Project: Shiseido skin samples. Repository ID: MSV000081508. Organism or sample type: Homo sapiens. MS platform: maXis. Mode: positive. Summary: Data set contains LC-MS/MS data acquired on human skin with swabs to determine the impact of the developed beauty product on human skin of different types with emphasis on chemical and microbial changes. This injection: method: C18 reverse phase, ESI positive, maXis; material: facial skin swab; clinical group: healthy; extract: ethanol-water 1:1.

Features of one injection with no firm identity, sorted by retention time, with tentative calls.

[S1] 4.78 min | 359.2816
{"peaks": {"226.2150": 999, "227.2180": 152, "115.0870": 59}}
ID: Formula candidates: C21H35N4O+ (score 0.17, explains 63%). Fragments with one fitting formula: 115.0870 C5H11N2O+.

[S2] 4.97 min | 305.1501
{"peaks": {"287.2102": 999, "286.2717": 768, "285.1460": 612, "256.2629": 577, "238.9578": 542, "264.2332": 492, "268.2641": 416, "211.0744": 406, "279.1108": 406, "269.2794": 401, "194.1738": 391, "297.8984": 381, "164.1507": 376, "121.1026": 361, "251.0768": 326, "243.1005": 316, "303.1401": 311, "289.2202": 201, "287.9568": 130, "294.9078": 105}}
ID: Neutral losses: HF to 285.1460. Fragments with one fitting formula: 121.1026 C9H13+.

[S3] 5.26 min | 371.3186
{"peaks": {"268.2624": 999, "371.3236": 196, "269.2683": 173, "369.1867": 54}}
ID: Formula candidates: C23H39N4+ (score 0.09, explains 44%).
